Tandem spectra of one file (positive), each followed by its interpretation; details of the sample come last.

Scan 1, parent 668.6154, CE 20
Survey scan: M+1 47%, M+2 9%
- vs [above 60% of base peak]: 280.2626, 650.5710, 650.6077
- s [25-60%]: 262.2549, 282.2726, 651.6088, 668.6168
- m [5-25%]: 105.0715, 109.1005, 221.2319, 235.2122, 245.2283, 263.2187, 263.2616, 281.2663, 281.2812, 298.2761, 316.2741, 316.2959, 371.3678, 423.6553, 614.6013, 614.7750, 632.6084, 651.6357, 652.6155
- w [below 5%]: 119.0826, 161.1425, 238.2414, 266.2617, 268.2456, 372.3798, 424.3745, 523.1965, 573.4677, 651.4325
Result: A weak lead: Cer 41:1;O4, C41H81NO5, [M+H]+. Confidence 0.58. RT 5.5 min.
Peak formulas, by exact mass: 105.0715 C8H9+; 109.1005 C8H13+; 245.2283 C18H29+; 262.2549 C18H32N+; 263.2187 C14H31O4+; 280.2626 C18H34NO+; 281.2812 C19H37O+; 298.2761 C18H36NO2+; 372.3798 C23H50NO2+; 424.3745 C26H50NO3+; 614.6013 C38H80NO4+; 650.6077 C41H80NO4+; 668.6168 C41H82NO5+ precursor

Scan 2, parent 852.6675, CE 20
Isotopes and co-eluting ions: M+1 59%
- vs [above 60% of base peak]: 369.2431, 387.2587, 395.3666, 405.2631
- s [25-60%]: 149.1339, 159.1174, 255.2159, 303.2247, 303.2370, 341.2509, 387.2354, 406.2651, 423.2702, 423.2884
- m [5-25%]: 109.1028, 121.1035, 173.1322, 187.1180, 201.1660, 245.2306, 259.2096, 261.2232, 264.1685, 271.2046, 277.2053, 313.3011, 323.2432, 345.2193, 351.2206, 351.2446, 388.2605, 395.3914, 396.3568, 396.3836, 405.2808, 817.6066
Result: Composition C53H90NO7+; not identified further. This scan alone may not settle the call. Confidence 0.95. RT 5.5 min.
Peak formulas, by exact mass: 109.1028 C8H13+; 149.1339 C11H17+; 159.1174 C12H15+; 173.1322 C13H17+; 201.1660 C15H21+; 261.2232 C18H29O+; 271.2046 C19H27O+; 323.2432 C16H35O6+; 341.2509 C23H33O2+; 345.2193 C25H29O+; 369.2431 C24H33O3+; 395.3666 C29H47+; 395.3914 C26H51O2+; 396.3836 C25H50NO2+; 405.2631 C24H37O5+; 423.2884 C28H39O3+

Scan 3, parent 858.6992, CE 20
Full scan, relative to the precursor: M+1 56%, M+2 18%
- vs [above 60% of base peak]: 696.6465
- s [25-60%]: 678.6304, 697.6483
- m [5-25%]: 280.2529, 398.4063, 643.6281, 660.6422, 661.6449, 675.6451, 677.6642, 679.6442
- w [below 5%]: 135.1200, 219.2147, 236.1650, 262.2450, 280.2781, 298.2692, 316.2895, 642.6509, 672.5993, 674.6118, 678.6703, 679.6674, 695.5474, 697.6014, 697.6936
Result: Ion C49H96NO10+, likely [M+H]+ of C49H95NO10; structure open. Likely class: Sphingolipids. This scan alone may not settle the call. Confidence 0.92. RT 5.6 min.
Peak formulas, by exact mass: 643.6281 C40H83O5+; 660.6422 C47H82N+; 661.6449 C44H85O3+; 675.6451 C48H83O+; 677.6642 C48H85O+; 679.6442 C47H83O2+; 679.6674 C44H87O4+; 696.6465 C43H86NO5+; 697.6014 C42H81O7+

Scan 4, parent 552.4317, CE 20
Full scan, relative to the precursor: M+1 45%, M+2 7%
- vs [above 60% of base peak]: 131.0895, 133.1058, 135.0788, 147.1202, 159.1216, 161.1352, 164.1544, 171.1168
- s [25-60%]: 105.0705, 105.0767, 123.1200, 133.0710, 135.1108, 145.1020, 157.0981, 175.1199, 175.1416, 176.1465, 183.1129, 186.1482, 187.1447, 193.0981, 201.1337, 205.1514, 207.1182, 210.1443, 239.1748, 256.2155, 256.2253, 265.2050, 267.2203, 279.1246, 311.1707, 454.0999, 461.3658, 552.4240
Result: Precursor loses C3H9NO2 to 461.3658. By mass alone: 105.0705 C8H9+. RT 5.5 min.

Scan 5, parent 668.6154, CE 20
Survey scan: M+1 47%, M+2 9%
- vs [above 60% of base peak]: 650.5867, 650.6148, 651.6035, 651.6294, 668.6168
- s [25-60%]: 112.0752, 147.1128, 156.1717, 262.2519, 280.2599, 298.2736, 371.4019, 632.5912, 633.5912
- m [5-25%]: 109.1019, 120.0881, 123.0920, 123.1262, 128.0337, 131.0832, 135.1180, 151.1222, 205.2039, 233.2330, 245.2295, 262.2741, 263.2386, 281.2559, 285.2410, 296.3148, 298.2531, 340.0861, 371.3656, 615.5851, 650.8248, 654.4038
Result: Composition C41H82NO5+; not identified further. This scan alone may not settle the call. RT 5.5 min.

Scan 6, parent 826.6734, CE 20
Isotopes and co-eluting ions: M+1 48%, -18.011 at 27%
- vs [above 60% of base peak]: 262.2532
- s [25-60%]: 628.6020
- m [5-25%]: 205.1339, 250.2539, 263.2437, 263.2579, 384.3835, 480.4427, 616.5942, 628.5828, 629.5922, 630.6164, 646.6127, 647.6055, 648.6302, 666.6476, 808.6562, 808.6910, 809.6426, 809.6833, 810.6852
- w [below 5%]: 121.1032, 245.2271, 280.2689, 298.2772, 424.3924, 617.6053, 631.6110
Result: Probably HexCer 42:2;O3, C48H91NO9, as [M+H]+. Confidence 0.75. RT 5.5 min.
Peak formulas, by exact mass: 245.2271 C18H29+; 250.2539 C17H32N+; 262.2532 C18H32N+; 384.3835 C24H50NO2+; 480.4427 C30H58NO3+; 628.5828 C38H78NO5+; 628.6020 C42H78NO2+; 629.5922 C42H77O3+; 630.6164 C42H80NO2+; 646.6127 C42H80NO3+; 647.6055 C46H79O+; 648.6302 C42H82NO3+; 666.6476 C46H84NO+; 809.6426 C48H89O9+

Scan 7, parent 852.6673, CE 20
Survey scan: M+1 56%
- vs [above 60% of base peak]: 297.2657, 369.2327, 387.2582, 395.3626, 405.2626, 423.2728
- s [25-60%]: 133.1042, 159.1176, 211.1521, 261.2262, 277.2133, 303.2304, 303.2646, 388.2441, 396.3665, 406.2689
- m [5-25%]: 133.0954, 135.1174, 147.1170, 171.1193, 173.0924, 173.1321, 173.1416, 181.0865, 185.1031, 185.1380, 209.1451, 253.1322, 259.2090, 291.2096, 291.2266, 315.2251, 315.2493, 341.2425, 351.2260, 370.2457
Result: Tentative composition C53H90NO7+. Confidence 0.55. RT 5.6 min.
Peak formulas, by exact mass: 135.1174 C10H15+; 147.1170 C11H15+; 159.1176 C12H15+; 173.1321 C13H17+; 181.0865 C10H13O3+; 277.2133 C18H29O2+; 291.2096 C22H27+; 303.2304 C20H31O2+; 405.2626 C24H37O5+

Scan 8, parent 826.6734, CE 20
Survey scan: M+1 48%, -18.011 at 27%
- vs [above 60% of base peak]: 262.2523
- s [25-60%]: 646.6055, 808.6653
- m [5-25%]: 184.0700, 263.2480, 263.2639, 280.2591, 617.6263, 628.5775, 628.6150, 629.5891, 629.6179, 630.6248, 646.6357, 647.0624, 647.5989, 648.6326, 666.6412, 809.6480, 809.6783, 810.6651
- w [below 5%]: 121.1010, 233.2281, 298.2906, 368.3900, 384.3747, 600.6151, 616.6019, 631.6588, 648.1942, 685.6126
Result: Ion C48H92NO9+, likely [M+H]+ of C48H91NO9; structure open. Likely class: Sphingolipids. Confidence 0.85. RT 5.5 min.
Peak formulas, by exact mass: 121.1010 C9H13+; 233.2281 C17H29+; 262.2523 C18H32N+; 617.6263 C42H81O2+; 629.5891 C42H77O3+; 630.6248 C42H80NO2+; 646.6357 C46H80N+; 647.5989 C42H79O4+; 648.6326 C42H82NO3+; 666.6412 C42H84NO4+; 685.6126 C45H81O4+; 808.6653 C48H90NO8+; 809.6480 C48H89O9+

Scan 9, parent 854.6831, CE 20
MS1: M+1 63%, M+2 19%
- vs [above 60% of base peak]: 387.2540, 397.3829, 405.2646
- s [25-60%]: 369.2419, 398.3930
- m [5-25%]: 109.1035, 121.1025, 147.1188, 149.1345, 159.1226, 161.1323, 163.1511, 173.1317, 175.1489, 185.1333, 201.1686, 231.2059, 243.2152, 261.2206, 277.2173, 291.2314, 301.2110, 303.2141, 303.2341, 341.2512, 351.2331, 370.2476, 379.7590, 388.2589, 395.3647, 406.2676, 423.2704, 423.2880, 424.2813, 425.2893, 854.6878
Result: Ion C53H92NO7+, likely [M+NH4]+ of C53H88O7; structure open. Confidence 0.89. RT 5.6 min.
Peak formulas, by exact mass: 121.1025 C9H13+; 161.1323 C12H17+; 173.1317 C13H17+; 175.1489 C13H19+; 185.1333 C14H17+; 261.2206 C18H29O+; 277.2173 C18H29O2+; 291.2314 C19H31O2+; 303.2341 C20H31O2+; 341.2512 C23H33O2+; 351.2331 C24H31O2+; 369.2419 C24H33O3+; 387.2540 C24H35O4+; 395.3647 C29H47+; 397.3829 C29H49+; 405.2646 C24H37O5+; 423.2880 C28H39O3+; 425.2893 C24H41O6+; 854.6878 C53H92NO7+ precursor
Structure candidates for C53H88O7 [M+NH4]+, most likely first: CCC=CCC=CCC=CCCCCCCCC(=O)OCC1OC(OC2CCC3(C)C(=CCC4C3CCC3(C)C(C(C)CCC(CC)C(C)C)CCC43)C2)C(O)C(O)C1O, p=0.17; not listed, p=0.83

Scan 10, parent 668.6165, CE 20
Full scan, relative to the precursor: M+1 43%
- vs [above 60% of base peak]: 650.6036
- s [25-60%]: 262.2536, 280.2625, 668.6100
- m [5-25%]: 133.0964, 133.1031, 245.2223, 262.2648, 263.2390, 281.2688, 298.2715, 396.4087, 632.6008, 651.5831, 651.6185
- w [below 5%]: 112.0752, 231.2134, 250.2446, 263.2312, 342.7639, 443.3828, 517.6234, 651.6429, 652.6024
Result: Ion C41H82NO5+, likely [M+H]+ of C41H81NO5; structure open. Likely class: Sphingolipids. This scan alone may not settle the call. Confidence 0.93. RT 5.4 min.
Peak formulas, by exact mass: 262.2536 C18H32N+; 263.2390 C18H31O+; 280.2625 C18H34NO+; 298.2715 C18H36NO2+; 632.6008 C41H78NO3+; 650.6036 C41H80NO4+

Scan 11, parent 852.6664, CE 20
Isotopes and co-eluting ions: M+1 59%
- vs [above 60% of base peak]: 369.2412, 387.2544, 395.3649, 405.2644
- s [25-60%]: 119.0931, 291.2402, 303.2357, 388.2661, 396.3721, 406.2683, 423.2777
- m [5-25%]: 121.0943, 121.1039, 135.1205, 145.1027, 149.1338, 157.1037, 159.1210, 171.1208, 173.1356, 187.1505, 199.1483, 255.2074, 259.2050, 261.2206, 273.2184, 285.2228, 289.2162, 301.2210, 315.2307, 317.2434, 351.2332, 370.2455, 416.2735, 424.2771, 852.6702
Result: Composition C53H90NO7+; not identified further. This scan alone may not settle the call. Confidence 0.95. RT 5.5 min.
Peak formulas, by exact mass: 145.1027 C11H13+; 149.1338 C11H17+; 199.1483 C15H19+; 259.2050 C18H27O+; 261.2206 C18H29O+; 273.2184 C19H29O+; 285.2228 C20H29O+; 289.2162 C19H29O2+; 315.2307 C21H31O2+; 351.2332 C24H31O2+; 369.2412 C24H33O3+; 387.2544 C24H35O4+; 395.3649 C29H47+; 405.2644 C24H37O5+; 852.6702 C53H90NO7+ precursor

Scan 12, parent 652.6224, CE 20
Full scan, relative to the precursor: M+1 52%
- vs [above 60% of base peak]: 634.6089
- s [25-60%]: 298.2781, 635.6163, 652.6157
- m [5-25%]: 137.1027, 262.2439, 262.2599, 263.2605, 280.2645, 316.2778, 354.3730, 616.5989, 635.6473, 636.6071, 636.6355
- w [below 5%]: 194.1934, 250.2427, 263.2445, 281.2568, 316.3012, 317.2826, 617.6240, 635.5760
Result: Ion C41H82NO4+, likely [M+H]+ of C41H81NO4; structure open. Likely class: Sphingolipids. Confidence 0.92. RT 5.7 min.
Peak formulas, by exact mass: 280.2645 C18H34NO+; 354.3730 C23H48NO+; 616.5989 C41H78NO2+; 634.6089 C41H80NO3+

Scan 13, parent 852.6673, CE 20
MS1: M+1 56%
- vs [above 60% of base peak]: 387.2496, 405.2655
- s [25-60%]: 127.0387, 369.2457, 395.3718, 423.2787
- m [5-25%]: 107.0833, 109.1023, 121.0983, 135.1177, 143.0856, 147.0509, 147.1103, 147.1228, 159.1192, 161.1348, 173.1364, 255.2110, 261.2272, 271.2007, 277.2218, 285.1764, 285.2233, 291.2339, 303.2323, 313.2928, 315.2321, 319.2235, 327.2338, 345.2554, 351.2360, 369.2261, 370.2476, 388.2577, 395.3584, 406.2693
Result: Composition C53H90NO7+; not identified further. This scan alone may not settle the call. Confidence 0.95. RT 5.6 min.
Peak formulas, by exact mass: 109.1023 C8H13+; 127.0387 C6H7O3+; 135.1177 C10H15+; 143.0856 C11H11+; 255.2110 C19H27+; 285.2233 C20H29O+; 291.2339 C19H31O2+; 303.2323 C20H31O2+; 315.2321 C21H31O2+; 319.2235 C20H31O3+; 327.2338 C22H31O2+; 345.2554 C26H33+; 351.2360 C17H35O7+; 369.2261 C20H33O6+; 387.2496 C24H35O4+; 395.3718 C29H47+; 405.2655 C24H37O5+

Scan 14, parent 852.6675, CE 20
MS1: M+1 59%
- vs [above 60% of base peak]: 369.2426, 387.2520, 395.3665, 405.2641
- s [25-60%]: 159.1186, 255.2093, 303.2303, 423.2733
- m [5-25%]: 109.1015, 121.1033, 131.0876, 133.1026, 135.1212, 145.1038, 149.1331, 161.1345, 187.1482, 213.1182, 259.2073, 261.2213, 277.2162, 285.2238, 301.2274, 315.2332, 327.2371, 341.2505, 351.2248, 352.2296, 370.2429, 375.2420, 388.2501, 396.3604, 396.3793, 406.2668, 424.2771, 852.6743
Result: Tentative composition C53H90NO7+. Confidence 0.58. RT 5.5 min.
Peak formulas, by exact mass: 109.1015 C8H13+; 133.1026 C10H13+; 149.1331 C11H17+; 159.1186 C12H15+; 187.1482 C14H19+; 255.2093 C19H27+; 259.2073 C18H27O+; 261.2213 C18H29O+; 277.2162 C18H29O2+; 285.2238 C20H29O+; 303.2303 C20H31O2+; 315.2332 C21H31O2+; 341.2505 C23H33O2+; 369.2426 C24H33O3+; 387.2520 C24H35O4+; 388.2501 C23H34NO4+; 395.3665 C29H47+; 396.3604 C28H46N+; 396.3793 C25H50NO2+; 405.2641 C24H37O5+; 423.2733 C24H39O6+; 852.6743 C53H90NO7+ precursor

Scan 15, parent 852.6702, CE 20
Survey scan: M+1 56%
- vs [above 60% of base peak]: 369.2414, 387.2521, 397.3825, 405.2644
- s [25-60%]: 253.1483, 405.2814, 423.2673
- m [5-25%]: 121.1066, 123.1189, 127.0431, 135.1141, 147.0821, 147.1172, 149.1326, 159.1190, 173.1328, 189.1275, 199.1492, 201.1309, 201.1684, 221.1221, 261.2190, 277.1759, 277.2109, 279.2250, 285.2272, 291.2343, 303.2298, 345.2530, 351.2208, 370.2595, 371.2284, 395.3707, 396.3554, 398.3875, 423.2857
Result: Composition C53H90NO7+; not identified further. Likely class: Steroids and steroid derivatives. This scan alone may not settle the call. Confidence 0.92. RT 5.6 min.
Peak formulas, by exact mass: 147.0821 C10H11O+; 147.1172 C11H15+; 149.1326 C11H17+; 173.1328 C13H17+; 189.1275 C13H17O+; 199.1492 C15H19+; 261.2190 C18H29O+; 291.2343 C19H31O2+; 303.2298 C20H31O2+; 369.2414 C24H33O3+; 370.2595 C20H36NO5+; 387.2521 C24H35O4+; 395.3707 C29H47+; 397.3825 C29H49+; 405.2644 C24H37O5+; 423.2673 C31H35O+; 423.2857 C28H39O3+

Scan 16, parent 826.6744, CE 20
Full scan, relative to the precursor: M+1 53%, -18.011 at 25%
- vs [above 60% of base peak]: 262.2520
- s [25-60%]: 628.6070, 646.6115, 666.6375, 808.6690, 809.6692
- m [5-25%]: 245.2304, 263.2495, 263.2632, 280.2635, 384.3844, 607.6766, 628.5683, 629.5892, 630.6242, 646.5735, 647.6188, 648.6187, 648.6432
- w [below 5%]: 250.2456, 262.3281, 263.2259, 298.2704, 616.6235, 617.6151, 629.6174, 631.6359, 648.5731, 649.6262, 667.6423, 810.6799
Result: A weak lead: HexCer 42:2;O3, C48H91NO9, [M+H]+. Confidence 0.64. RT 5.4 min.
Peak formulas, by exact mass: 262.2520 C18H32N+; 280.2635 C18H34NO+; 384.3844 C24H50NO2+; 607.6766 C42H87O+; 628.6070 C42H78NO2+; 629.5892 C42H77O3+; 630.6242 C42H80NO2+; 646.5735 C41H76NO4+; 646.6115 C42H80NO3+; 648.5731 C37H78NO7+; 648.6432 C46H82N+; 649.6262 C46H81O+; 666.6375 C42H84NO4+; 808.6690 C48H90NO8+

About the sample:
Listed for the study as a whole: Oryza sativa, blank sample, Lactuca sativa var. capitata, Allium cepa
Acquired on: Waters Xevo G2 Q-Tof
Run details: organism: Cucurbita pepo var. melopepo; tissue: pericarp
Data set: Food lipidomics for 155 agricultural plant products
